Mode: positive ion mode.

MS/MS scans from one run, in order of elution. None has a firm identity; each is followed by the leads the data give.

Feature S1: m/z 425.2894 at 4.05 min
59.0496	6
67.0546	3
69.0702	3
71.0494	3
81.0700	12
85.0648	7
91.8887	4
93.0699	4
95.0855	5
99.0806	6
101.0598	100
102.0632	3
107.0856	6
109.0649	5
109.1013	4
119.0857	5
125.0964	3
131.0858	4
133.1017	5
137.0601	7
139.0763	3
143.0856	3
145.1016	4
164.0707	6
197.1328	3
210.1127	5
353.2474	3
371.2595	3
Ranked ion formulas (unconfirmed): C24H41O6+ (88% of fragment height). If C24H41O6+: peaks explained: 137.0601 C8H9O2+, 133.1017 C10H13+, 119.0857 C9H11+, 109.1013 C8H13+, 109.0649 C7H9O+, 107.0856 C8H11+, 101.0598 C5H9O2+, 99.0806 C6H11O+, 95.0855 C7H11+, 93.0699 C7H9+, 85.0648 C5H9O+, 81.0700 C6H9+, 59.0496 C3H7O+. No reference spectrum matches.

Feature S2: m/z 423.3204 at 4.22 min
67.0546	13	C5H7+
72.0810	10	C4H10N+
81.0701	24	C6H9+
90.9766	13
95.0855	20	C7H11+
99.0805	14	C6H11O+
101.0599	39	C5H9O2+
107.0856	10	C8H11+
109.1014	13	C8H13+
114.0916	57	C6H12NO+
115.0867	34	C5H11N2O+
130.0654	99	C9H8N+
131.0688	29
131.1181	39	C6H15N2O+
145.1015	12	C11H13+
147.0808	12	C10H11O+
157.0967	21	C7H13N2O2+
159.1168	10	C12H15+
168.1021	38	C9H14NO2+
169.1054	10
180.1021	20	C10H14NO2+
181.1053	10
229.1954	13	C17H25+
240.2322	100	C15H30NO+
241.2356	14
257.1898	33
293.1858	11	C16H25N2O3+
405.3114	29	C24H41N2O3+ (loss of H2O)
Ion C24H43N2O4+, likely [M+H]+ of C24H42N2O4; structure open. This scan alone may not settle the call.

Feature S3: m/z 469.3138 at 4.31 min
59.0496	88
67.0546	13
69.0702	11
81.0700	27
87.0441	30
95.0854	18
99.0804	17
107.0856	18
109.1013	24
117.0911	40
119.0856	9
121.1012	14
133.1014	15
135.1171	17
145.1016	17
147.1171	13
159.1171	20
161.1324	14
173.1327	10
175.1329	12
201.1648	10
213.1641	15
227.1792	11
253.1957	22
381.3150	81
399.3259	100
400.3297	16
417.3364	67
By mass alone: 173.1327 C13H17+, 161.1324 C12H17+, 159.1171 C12H15+, 147.1171 C11H15+, 145.1016 C11H13+, 135.1171 C10H15+, 133.1014 C10H13+, 121.1012 C9H13+, 119.0856 C9H11+, 117.0911 C6H13O2+, 109.1013 C8H13+, 107.0856 C8H11+, 99.0804 C6H11O+, 95.0854 C7H11+, 87.0441 C4H7O2+, 81.0700 C6H9+, 69.0702 C5H9+, 67.0546 C5H7+, 59.0496 C3H7O+. No confident formula. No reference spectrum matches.

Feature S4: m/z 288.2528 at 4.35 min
70.0654	5	C4H8N+
81.0700	9	C6H9+
83.0857	5	C6H11+
88.0758	65	C4H10NO+
90.9766	100
95.0855	9	C7H11+
97.1011	6	C7H13+
106.0863	15	C4H12NO2+
107.0858	6	C8H11+
109.1014	4
113.0596	22	C6H9O2+
116.0706	7	C5H10NO2+
121.1012	9	C9H13+
132.9620	4
135.1170	5	C10H15+
135.9416	4
159.0207	9
162.1453	4
169.0860	7
175.1487	4	C13H19+
192.9909	4
201.2505	4
215.0833	7
220.9344	26
226.1799	21	C13H24NO2+ (loss of C3H10O)
227.2004	37	C14H27O2+ (loss of C2H7NO)
228.2036	4
288.2532	36	C16H34NO3+ precursor
Ion C16H34NO3+, likely [M+H]+ of C16H33NO3; structure open.

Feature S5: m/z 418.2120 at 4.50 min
57.0704	2
81.0700	5	C6H9+
93.0699	3
95.0854	4	C7H11+
97.0649	4	C6H9O+
107.0856	4	C8H11+
108.8853	3
109.1013	6	C8H13+
121.1014	3
130.0654	100	C9H8N+
131.0687	9
215.1801	4	C16H23+
229.1335	13	C14H17N2O+
271.1434	3
286.7468	3
289.1547	70	C16H21N2O3+
290.1573	12
295.1439	4	C18H19N2O2+
301.1549	17	C17H21N2O3+
302.1581	3
303.1708	2
307.9267	3
382.6724	3
401.4107	3
Ion C25H28N3O3+, likely [M+H]+ of C25H27N3O3; structure open.

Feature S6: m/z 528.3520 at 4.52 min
57.0339	8	C3H5O+
59.0496	100	C3H7O+
67.0546	9	C5H7+
69.0702	6	C5H9+
81.0700	18	C6H9+
87.0441	19	C4H7O2+
89.0598	8
91.0542	6	C7H7+
91.8885	8
95.0855	9	C7H11+
97.0647	8	C6H9O+
101.0597	10	C5H9O2+
109.0651	7	C7H9O+
111.0443	7	C6H7O2+
117.0911	29	C6H13O2+
119.0858	9	C9H11+
131.0859	7	C10H11+
133.0861	6
133.1014	8	C10H13+
135.0808	8	C9H11O+
147.1172	8	C11H15+
158.0611	7	C10H8NO+
161.1324	6	C12H17+
175.1331	10	C9H19O3+
189.1279	7	C13H17O+
217.1223	10	C14H17O2+
221.1534	8	C14H21O2+
235.1330	6	C14H19O3+
Best ion formula, uncertain: C28H50NO8+.

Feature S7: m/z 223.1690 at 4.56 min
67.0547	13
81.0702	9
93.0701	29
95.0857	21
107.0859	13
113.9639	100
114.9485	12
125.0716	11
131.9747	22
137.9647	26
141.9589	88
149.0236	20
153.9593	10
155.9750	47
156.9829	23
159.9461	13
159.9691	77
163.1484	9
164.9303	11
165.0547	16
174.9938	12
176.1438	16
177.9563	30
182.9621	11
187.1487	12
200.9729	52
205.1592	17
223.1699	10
Best ion formula, uncertain: C14H23O2+. Much of the strong signal is not assigned to this ion.

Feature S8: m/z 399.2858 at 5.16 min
57.0704	9	C4H9+
71.0858	21	C5H11+
81.0700	8	C6H9+
83.0494	7	C5H7O+
91.8885	7
95.0854	10	C7H11+
99.0443	7	C5H7O2+
101.0598	12	C5H9O2+
109.1012	8	C8H13+
111.0443	7	C6H7O2+
116.0345	13	C4H6NO3+
119.0857	8	C9H11+
121.1018	6	C9H13+
128.9537	22
129.0547	14	C6H9O3+
145.0610	100	C5H9N2O3+
146.0642	10
147.0654	9
163.8801	6
296.2948	76	C19H38NO+
297.2982	11
317.2477	10
334.8853	6
399.2856	13	C21H39N2O5+ precursor
Best ion formula, uncertain: C21H39N2O5+. Likely class: Carboxylic acids and derivatives. This scan alone may not settle the call.

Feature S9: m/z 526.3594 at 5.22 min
55.0547	45	C4H7+
56.0581	2
57.0703	37	C4H9+
59.0496	5	C3H7O+
73.0650	4
81.0701	2
83.0856	25	C6H11+
89.0597	37	C4H9O2+
95.0855	3
99.0441	26	C5H7O2+
101.0962	98	C6H13O+
102.0995	6
117.0911	14	C6H13O2+
133.0861	3
143.0704	3
145.1225	12	C8H17O2+
159.0651	6	C7H11O4+
189.1488	100	C10H21O3+
190.1521	12
203.0919	3
215.1274	2
247.1176	15	C11H19O6+
259.1536	3
291.1434	6
347.2063	29
348.2102	6
Tentatively bis[2-[2-(2-butoxyethoxy)ethoxy]ethyl] pentanedioate, CCCCOCCOCCOCCOC(=O)CCCC(=O)OCCOCCOCCOCCCC or a related isomer (C25H48O10, [M+NH4]+).
Chance of each structure for C25H48O10 [M+NH4]+: bis[2-[2-(2-butoxyethoxy)ethoxy]ethyl] pentanedioate, CCCCOCCOCCOCCOC(=O)CCCC(=O)OCCOCCOCCOCCCC (0.34); CCCCOCCOCCOCCOC(=O)CCC(CCOCCOCCOCCCC)C(=O)O (0.03); none of these (0.63)

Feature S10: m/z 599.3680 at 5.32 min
162.0549	39	C9H8NO2+
163.0580	3
190.0502	23	C10H8NO3+
191.0536	2
208.0606	100	C10H10NO4+
209.0642	11
357.2784	7	C24H37O2+
Best ion formula, uncertain: C34H51N2O7+.

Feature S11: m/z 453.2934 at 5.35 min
57.0704	5	C4H9+
59.0497	13	C3H7O+
83.0857	7	C6H11+
87.0442	9	C4H7O2+
90.9769	5
95.0856	10	C7H11+
98.9843	6
105.0707	5	C8H9+
109.1013	5	C8H13+
125.1327	5	C9H17+
128.0321	30	C3H7NNaO3+
135.1171	5	C10H15+
152.0812	5
155.0107	9
236.8540	5
268.8475	5
299.2582	14	C18H35O3+
313.2739	10	C19H37O3+
317.2070	20	C15H29N2O5+
346.9742	5
366.2623	22	C19H37NNaO4+ (loss of C3H5NO2)
367.2647	6
435.2831	8	C22H40N2NaO5+ (loss of H2O)
453.2934	100	C22H42N2NaO6+ precursor
Best ion formula, uncertain: C22H42N2NaO6+. This scan alone may not settle the call.

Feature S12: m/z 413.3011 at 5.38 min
59.0771	6
64.9779	7
67.9655	6
69.0703	8	C5H9+
80.9479	6
81.0699	9	C6H9+
83.0494	7	C5H7O+
85.9495	6
90.9766	27
91.8884	13
95.0858	12	C7H11+
115.0367	33
116.0343	16	C4H6NO3+
119.0856	39	C9H11+
121.1012	11	C9H13+
123.1169	7	C9H15+
135.1172	9	C10H15+
145.0609	100	C5H9N2O3+
145.0890	6
149.0962	11	C10H13O+
161.1326	8	C12H17+
175.1119	8	C12H15O+
188.9025	7
189.1273	9	C13H17O+
190.1310	10
351.2890	8
395.2921	10	C22H39N2O4+ (loss of H2O)
413.3003	8	C22H41N2O5+ precursor
Best ion formula, uncertain: C22H41N2O5+. This ion alone may not settle the call.

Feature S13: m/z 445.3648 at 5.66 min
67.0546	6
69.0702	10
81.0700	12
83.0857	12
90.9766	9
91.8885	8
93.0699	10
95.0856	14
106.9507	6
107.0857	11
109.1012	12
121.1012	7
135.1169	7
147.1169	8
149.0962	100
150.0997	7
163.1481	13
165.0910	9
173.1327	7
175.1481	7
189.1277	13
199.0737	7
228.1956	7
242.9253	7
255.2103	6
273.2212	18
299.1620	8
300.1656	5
By mass alone: 173.1327 C13H17+, 163.1481 C12H19+, 149.0962 C10H13O+, 147.1169 C11H15+, 135.1169 C10H15+, 121.1012 C9H13+, 109.1012 C8H13+, 107.0857 C8H11+, 95.0856 C7H11+, 93.0699 C7H9+, 83.0857 C6H11+, 81.0700 C6H9+, 69.0702 C5H9+, 67.0546 C5H7+. No confident formula. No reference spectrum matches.

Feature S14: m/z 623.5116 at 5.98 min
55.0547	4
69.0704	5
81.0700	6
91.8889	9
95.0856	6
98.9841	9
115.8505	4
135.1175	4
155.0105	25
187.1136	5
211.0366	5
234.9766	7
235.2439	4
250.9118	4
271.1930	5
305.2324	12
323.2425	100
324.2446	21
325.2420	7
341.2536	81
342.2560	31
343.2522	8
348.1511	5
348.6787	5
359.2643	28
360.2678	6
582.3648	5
By mass alone: 95.0856 C7H11+, 81.0700 C6H9+, 69.0704 C5H9+. No confident formula. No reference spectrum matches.

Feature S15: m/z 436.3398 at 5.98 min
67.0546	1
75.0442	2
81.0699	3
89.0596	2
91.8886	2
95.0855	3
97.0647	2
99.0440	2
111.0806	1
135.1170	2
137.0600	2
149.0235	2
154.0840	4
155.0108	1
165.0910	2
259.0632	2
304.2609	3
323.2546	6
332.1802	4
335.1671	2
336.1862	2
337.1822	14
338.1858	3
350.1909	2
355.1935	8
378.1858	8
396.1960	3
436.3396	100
Best ion formula, uncertain: C24H47NNaO4+.
